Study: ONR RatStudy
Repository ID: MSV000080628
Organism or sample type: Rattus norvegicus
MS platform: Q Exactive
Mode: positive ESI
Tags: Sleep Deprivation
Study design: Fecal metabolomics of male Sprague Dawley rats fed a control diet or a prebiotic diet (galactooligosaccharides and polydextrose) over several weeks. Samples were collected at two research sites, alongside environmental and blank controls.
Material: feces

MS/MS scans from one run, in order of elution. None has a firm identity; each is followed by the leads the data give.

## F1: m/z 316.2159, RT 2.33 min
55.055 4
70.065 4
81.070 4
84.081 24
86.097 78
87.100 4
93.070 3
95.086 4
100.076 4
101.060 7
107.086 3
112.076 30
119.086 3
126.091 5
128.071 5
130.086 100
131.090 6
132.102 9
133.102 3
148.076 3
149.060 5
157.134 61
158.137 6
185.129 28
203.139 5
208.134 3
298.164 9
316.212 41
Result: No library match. No confident formula. Small ions: 86.097 C5H12N+, 84.081 C5H10N+.

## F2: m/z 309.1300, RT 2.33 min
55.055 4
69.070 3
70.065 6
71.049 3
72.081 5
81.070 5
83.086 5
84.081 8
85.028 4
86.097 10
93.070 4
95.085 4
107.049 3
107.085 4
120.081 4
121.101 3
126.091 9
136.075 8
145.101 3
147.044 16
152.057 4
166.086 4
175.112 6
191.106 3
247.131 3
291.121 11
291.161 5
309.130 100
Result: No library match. Ranked ion formulas (unconfirmed): C12H25N2O3S2+ (score 0.10, explains 91%). Neutral losses: H2O to 291.121. Small ions: 145.101 C11H13+, 120.081 C8H10N+, 107.085 C8H11+, 95.085 C7H11+, 93.070 C7H9+, 86.097 C5H12N+, 85.028 C4H5O2+, 84.081 C5H10N+, 83.086 C6H11+, 81.070 C6H9+, 72.081 C4H10N+, 70.065 C4H8N+, 69.070 C5H9+, 55.055 C4H7+.

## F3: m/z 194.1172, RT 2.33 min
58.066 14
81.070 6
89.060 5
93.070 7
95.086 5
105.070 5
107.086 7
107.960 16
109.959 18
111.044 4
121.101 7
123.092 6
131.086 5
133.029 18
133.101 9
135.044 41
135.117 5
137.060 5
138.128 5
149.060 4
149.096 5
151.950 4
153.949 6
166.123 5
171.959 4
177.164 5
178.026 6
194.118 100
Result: Likely formula C11H15NO2 ([M+H]+, ion C11H16NO2+).
Peak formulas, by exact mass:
58.066: C3H8N+ loss of C8H8O2
81.070: C6H9+ loss of C5H7NO2
93.070: C7H9+ loss of C4H7NO2
95.086: C7H11+ loss of C4H5NO2
105.070: C8H9+ loss of C3H7NO2
107.086: C8H11+ loss of C3H5NO2
111.044: C6H7O2+ loss of C5H9N
131.086: C10H11+ loss of CH5NO2
135.044: C8H7O2+ loss of C3H9N
135.117: C10H15+ loss of CHNO2
137.060: C8H9O2+ loss of C3H7N
138.128: C9H16N+ loss of C2O2
149.060: C9H9O2+ loss of C2H7N
149.096: C10H13O+ loss of CH3NO
166.123: C10H16NO+ loss of CO
194.118: C11H16NO2+ (precursor)
Structure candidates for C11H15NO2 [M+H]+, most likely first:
2-oxa-4-azatetracyclo[6.3.1.16,10.01,5]tridecan-3-one, O=C1NC2C3CC4CC(C3)CC2(C4)O1, p=9%
1,3-Benzodioxolylbutanamine, CCC(N)Cc1ccc2c(c1)OCO2, p=6%
1-isocyanato-3-methyl-2-oxatricyclo[3.3.1.13,7]decane, CC12CC3CC(C1)CC(N=C=O)(C3)O2, p=4%
not listed, p=81%

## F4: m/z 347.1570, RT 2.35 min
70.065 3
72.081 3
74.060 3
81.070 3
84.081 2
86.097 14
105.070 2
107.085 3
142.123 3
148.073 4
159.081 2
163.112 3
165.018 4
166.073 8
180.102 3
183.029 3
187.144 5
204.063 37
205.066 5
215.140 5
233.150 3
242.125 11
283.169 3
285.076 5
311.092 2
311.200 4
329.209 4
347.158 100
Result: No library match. No confident formula. Small ions: 107.085 C8H11+, 105.070 C8H9+, 86.097 C5H12N+, 84.081 C5H10N+, 81.070 C6H9+, 74.060 C3H8NO+, 72.081 C4H10N+, 70.065 C4H8N+.

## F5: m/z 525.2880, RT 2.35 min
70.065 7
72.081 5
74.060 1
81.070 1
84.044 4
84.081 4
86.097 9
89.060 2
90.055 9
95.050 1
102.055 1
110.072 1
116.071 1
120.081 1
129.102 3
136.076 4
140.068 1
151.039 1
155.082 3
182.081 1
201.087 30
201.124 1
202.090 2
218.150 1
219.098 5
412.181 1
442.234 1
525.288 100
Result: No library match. No confident formula. Small ions: 90.055 C3H8NO2+, 89.060 C4H9O2+, 86.097 C5H12N+, 84.081 C5H10N+, 84.044 C4H6NO+, 72.081 C4H10N+, 70.065 C4H8N+.

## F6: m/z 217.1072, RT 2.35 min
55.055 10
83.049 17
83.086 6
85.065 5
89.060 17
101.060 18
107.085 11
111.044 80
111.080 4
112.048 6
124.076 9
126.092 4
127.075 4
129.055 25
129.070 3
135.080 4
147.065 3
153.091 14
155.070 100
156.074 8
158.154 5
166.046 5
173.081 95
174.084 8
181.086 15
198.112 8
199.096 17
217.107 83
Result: [M+H]+ of C10H16O5; a weak lead is Lactone G (AA-DEG), O=C1CCCCC(=O)OCCOCCO1 or something close to it.
Peak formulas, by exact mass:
55.055: C4H7+ loss of C6H10O5
83.049: C5H7O+ loss of C5H10O4
83.086: C6H11+ loss of C4H6O5
85.065: C5H9O+ loss of C5H8O4
89.060: C4H9O2+ loss of C6H8O3
101.060: C5H9O2+ loss of C5H8O3
107.085: C8H11+ loss of C2H6O5
111.044: C6H7O2+ loss of C4H10O3
127.075: C7H11O2+ loss of C3H6O3
129.055: C6H9O3+ loss of C4H8O2
153.091: C9H13O2+ loss of CH2O2 + H2O
155.070: C8H11O3+ loss of C2H6O2
173.081: C8H13O4+ loss of C2H4O
181.086: C10H13O3+ loss of 2 H2O
199.096: C10H15O4+ loss of H2O
217.107: C10H17O5+ (precursor)
Structure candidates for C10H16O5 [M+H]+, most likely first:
Lactone G (AA-DEG), O=C1CCCCC(=O)OCCOCCO1, p=49%
not listed, p=51%

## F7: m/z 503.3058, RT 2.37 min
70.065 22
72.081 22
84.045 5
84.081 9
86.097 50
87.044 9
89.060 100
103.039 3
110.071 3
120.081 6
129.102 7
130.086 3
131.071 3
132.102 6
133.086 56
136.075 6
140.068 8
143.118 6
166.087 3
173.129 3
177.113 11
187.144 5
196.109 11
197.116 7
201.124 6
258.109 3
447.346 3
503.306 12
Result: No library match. No confident formula. Small ions: 120.081 C8H10N+, 89.060 C4H9O2+, 87.044 C4H7O2+, 86.097 C5H12N+, 84.081 C5H10N+, 84.045 C4H6NO+, 72.081 C4H10N+, 70.065 C4H8N+.

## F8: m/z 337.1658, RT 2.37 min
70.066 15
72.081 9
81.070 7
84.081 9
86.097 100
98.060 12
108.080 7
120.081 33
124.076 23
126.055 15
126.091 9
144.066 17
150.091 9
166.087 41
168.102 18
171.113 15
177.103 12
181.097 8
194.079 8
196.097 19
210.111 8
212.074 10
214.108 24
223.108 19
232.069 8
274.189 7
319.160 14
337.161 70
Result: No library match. No confident formula. Small ions: 144.066 C6H10NO3+, 120.081 C8H10N+, 86.097 C5H12N+, 84.081 C5H10N+, 81.070 C6H9+, 72.081 C4H10N+, 70.066 C4H8N+.

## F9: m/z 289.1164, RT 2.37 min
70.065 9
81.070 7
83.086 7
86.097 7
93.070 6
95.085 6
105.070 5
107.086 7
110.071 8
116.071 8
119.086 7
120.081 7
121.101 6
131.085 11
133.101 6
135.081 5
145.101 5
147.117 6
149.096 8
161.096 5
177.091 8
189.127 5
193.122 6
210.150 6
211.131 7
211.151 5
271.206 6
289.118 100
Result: Likely formula C13H18N2O4 ([M+Na]+, ion C13H18N2NaO4+). This ion alone may not settle the call.
Peak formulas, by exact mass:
70.065: C4H8N+
81.070: C6H9+
83.086: C6H11+
86.097: C5H12N+
93.070: C7H9+ loss of C6H9N2NaO4
95.085: C7H11+ loss of C6H7N2NaO4
105.070: C8H9+ loss of C5H9N2NaO4
107.086: C8H11+ loss of C5H7N2NaO4
116.071: C5H10NO2+ loss of C8H8NNaO2
119.086: C9H11+ loss of C4H7N2NaO4
120.081: C8H10N+ loss of C5H8NNaO4
131.085: C10H11+ loss of C3H7N2NaO4
135.081: C9H11O+ loss of C4H7N2NaO3
145.101: C11H13+ loss of C2H5N2NaO4
147.117: C11H15+ loss of C2H3N2NaO4
149.096: C10H13O+ loss of C3H5N2NaO3
161.096: C11H13O+ loss of C2H5N2NaO3
177.091: C11H13O2+ loss of C2H5N2NaO2
193.122: C12H17O2+ loss of CHN2NaO2
289.118: C13H18N2NaO4+ (precursor)

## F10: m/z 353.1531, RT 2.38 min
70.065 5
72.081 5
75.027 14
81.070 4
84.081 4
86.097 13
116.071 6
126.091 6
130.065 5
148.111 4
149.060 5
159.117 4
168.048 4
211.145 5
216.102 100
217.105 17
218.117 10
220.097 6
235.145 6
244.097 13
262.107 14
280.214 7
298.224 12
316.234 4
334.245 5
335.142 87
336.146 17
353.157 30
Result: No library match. Ranked ion formulas (unconfirmed): C17H25N2O4S+ (score 0.46, explains 83%). Neutral losses: H2O to 335.142. Small ions: 130.065 C9H8N+, 116.071 C5H10NO2+, 86.097 C5H12N+, 70.065 C4H8N+.

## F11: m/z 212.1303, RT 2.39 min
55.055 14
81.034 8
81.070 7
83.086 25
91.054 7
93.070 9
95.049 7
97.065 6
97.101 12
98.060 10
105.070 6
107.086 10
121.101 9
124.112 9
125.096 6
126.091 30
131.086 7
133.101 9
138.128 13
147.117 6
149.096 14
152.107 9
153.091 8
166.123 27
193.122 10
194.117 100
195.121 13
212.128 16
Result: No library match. No confident formula. Small ions: 81.070 C6H9+, 55.055 C4H7+.

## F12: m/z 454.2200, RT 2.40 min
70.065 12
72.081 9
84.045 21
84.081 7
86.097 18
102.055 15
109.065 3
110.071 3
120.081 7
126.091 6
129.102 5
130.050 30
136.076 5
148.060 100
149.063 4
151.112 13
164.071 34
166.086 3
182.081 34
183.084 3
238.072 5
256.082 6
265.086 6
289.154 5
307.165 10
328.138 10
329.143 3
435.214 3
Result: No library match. No confident formula. Small ions: 130.050 C5H8NO3+, 120.081 C8H10N+, 102.055 C4H8NO2+, 86.097 C5H12N+, 84.081 C5H10N+, 84.045 C4H6NO+, 72.081 C4H10N+, 70.065 C4H8N+.

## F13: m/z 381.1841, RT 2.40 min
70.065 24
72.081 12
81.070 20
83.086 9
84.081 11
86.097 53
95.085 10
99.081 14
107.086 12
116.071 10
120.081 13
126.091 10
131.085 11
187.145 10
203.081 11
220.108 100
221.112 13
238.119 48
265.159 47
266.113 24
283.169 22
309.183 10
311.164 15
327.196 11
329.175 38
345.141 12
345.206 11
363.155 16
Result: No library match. Ranked ion formulas (unconfirmed): C19H29N2O4S+ (score 0.13, explains 82%). Neutral losses: HCl to 345.206. Small ions: 131.085 C10H11+, 120.081 C8H10N+, 116.071 C5H10NO2+, 107.086 C8H11+, 95.085 C7H11+, 86.097 C5H12N+, 84.081 C5H10N+, 83.086 C6H11+, 81.070 C6H9+, 72.081 C4H10N+, 70.065 C4H8N+.

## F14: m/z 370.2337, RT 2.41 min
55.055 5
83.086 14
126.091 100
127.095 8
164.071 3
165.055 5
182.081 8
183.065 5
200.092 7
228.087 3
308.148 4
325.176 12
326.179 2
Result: Best ion formula, uncertain: C18H32N3O5+. This ion alone may not settle the call.
Peak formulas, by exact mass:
55.055: C4H7+
83.086: C6H11+
126.091: C7H12NO+
165.055: C9H9O3+
182.081: C9H12NO3+ loss of C9H20N2O2
183.065: C9H11O4+ loss of C9H21N3O
200.092: C9H14NO4+ loss of C9H18N2O
325.176: C16H25N2O5+ loss of C2H7N

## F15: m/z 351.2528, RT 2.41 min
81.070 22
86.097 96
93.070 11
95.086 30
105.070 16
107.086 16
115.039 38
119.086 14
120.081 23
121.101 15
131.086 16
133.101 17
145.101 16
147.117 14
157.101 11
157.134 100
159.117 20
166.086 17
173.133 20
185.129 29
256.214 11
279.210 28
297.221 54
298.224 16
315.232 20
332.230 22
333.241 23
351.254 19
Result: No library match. No confident formula. Neutral losses: H2O to 333.241, 2 H2O to 315.232, 3 H2O to 297.221. Small ions: 173.133 C13H17+, 159.117 C12H15+, 147.117 C11H15+, 145.101 C11H13+, 131.086 C10H11+, 120.081 C8H10N+, 119.086 C9H11+, 115.039 C5H7O3+, 107.086 C8H11+, 105.070 C8H9+, 95.086 C7H11+, 93.070 C7H9+, 86.097 C5H12N+, 81.070 C6H9+.

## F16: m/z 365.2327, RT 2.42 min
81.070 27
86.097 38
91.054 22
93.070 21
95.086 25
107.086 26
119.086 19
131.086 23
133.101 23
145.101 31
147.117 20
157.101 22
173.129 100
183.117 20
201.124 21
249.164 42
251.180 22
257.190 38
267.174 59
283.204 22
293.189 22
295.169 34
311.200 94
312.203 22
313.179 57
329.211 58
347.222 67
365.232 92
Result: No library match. No confident formula. Neutral losses: H2O to 347.222, 2 H2O to 329.211, 3 H2O to 311.200. Small ions: 157.101 C12H13+, 147.117 C11H15+, 145.101 C11H13+, 131.086 C10H11+, 119.086 C9H11+, 107.086 C8H11+, 95.086 C7H11+, 93.070 C7H9+, 91.054 C7H7+, 86.097 C5H12N+, 81.070 C6H9+.

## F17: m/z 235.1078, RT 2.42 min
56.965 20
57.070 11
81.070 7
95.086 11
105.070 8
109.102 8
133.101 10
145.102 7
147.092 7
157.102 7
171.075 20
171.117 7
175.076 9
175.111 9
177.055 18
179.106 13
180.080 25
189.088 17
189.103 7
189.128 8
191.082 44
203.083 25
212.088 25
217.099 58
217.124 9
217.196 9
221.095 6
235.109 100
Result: Likely formula C12H14N2O3 ([M+H]+, ion C12H15N2O3+). This scan alone may not settle the call.
Peak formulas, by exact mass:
57.070: C4H9+ loss of C8H6N2O3
81.070: C6H9+ loss of C6H6N2O3
95.086: C7H11+ loss of C5H4N2O3
105.070: C8H9+ loss of C4H6N2O3
109.102: C8H13+ loss of C4H2N2O3
145.102: C11H13+ loss of CH2N2O3
147.092: C9H11N2+ loss of C3H4O3
175.076: C11H11O2+ loss of CH4N2O
177.055: C10H9O3+ loss of C2H6N2
179.106: C11H15O2+ loss of CN2O
189.103: C11H13N2O+ loss of CH2O2
191.082: C10H11N2O2+ loss of C2H4O
203.083: C11H11N2O2+ loss of CH4O
217.099: C12H13N2O2+ loss of H2O
235.109: C12H15N2O3+ (precursor)

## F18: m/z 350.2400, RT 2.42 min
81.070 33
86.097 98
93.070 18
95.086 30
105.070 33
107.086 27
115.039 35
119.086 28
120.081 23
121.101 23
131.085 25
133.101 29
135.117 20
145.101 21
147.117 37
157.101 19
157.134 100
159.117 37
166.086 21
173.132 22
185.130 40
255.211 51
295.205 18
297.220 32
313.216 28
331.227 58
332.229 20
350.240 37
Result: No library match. No confident formula. Small ions: 147.117 C11H15+, 145.101 C11H13+, 135.117 C10H15+, 131.085 C10H11+, 120.081 C8H10N+, 119.086 C9H11+, 115.039 C5H7O3+, 107.086 C8H11+, 105.070 C8H9+, 95.086 C7H11+, 93.070 C7H9+, 86.097 C5H12N+, 81.070 C6H9+.

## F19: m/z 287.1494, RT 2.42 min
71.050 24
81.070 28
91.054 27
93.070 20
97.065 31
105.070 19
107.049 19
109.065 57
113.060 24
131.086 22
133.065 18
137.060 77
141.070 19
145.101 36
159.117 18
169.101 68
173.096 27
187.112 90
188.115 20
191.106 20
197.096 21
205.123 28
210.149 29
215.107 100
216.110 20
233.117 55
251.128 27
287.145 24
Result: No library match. Ranked ion formulas (unconfirmed): C15H19N4O2+ (score 0.34, explains 100%). Neutral losses: 2 H2O to 251.128, 3 H2O to 233.117. Small ions: 105.070 C8H9+, 93.070 C7H9+, 91.054 C7H7+, 81.070 C6H9+.
